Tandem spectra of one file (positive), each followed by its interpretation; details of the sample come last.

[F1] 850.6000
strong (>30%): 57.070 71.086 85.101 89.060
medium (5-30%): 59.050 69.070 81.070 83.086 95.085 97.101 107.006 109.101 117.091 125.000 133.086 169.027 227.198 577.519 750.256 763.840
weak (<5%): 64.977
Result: Low-mass fragments fit 109.101 C8H13+, 97.101 C7H13+, 95.085 C7H11+, 89.060 C4H9O2+, 85.101 C6H13+, 83.086 C6H11+, 81.070 C6H9+, 71.086 C5H11+, 69.070 C5H9+, 59.050 C3H7O+, 57.070 C4H9+. Commonly read as 89.060 (polyethylene glycol unit), though other structures fit. RT = 7.0 min

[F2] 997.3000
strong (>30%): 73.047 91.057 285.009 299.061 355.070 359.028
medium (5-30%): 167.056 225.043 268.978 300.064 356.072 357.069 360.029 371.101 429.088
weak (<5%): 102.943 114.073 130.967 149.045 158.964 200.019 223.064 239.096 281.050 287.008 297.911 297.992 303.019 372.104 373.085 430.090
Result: Likely siloxane background ion. RT = 7.0 min

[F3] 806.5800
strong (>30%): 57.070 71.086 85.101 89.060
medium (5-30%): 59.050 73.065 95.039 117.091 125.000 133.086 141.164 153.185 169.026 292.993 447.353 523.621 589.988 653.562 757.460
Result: Low-mass fragments fit 141.164 C10H21+, 89.060 C4H9O2+, 85.101 C6H13+, 73.065 C4H9O+, 71.086 C5H11+, 59.050 C3H7O+, 57.070 C4H9+. Commonly read as 89.060 (polyethylene glycol unit), though other structures fit. RT = 6.9 min

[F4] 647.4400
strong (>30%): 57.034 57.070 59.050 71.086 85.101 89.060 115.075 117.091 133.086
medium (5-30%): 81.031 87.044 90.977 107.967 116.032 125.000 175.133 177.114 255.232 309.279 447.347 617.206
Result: Low-mass fragments fit 89.060 C4H9O2+, 87.044 C4H7O2+, 85.101 C6H13+, 71.086 C5H11+, 59.050 C3H7O+, 57.070 C4H9+, 57.034 C3H5O+. Commonly read as 89.060 (polyethylene glycol unit), though other structures fit. RT = 7.0 min

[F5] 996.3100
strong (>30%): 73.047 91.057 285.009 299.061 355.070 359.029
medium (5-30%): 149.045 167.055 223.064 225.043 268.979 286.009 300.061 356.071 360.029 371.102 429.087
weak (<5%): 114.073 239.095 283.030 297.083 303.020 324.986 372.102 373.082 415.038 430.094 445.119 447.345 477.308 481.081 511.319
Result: Likely siloxane background ion. RT = 7.2 min

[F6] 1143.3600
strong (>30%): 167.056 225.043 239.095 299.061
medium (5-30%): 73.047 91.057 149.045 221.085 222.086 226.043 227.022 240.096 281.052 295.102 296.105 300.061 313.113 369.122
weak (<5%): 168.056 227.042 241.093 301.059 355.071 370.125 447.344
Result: Likely siloxane background ion. RT = 6.9 min

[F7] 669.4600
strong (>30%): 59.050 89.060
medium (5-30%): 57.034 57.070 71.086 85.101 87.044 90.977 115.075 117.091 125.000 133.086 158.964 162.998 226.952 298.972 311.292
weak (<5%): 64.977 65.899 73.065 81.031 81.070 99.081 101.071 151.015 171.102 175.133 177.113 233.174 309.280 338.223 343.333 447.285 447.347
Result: Low-mass fragments fit 133.086 C6H13O3+, 89.060 C4H9O2+, 87.044 C4H7O2+, 85.101 C6H13+, 71.086 C5H11+, 59.050 C3H7O+, 57.070 C4H9+, 57.034 C3H5O+. Commonly read as 89.060 (polyethylene glycol unit), though other structures fit. RT = 7.1 min

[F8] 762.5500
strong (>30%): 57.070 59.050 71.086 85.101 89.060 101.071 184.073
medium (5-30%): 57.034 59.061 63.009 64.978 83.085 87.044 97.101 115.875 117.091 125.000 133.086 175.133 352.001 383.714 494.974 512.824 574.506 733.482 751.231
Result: Low-mass fragments fit 101.071 C4H9N2O+, 97.101 C7H13+, 89.060 C4H9O2+, 87.044 C4H7O2+, 85.101 C6H13+, 83.085 C6H11+, 71.086 C5H11+, 59.061 C2H7N2+, 59.050 C3H7O+, 57.070 C4H9+, 57.034 C3H5O+. Commonly read as 89.060 (polyethylene glycol unit), though other structures fit. RT = 6.9 min

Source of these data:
Instrument: Q Exactive
Study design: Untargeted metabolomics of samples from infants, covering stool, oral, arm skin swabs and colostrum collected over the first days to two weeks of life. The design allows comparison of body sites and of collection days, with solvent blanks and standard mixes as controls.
Sample metadata: method: C18 reverse phase, positive ESI, Q Exactive; run type: medium control; extract: ethanol-water (9:1)
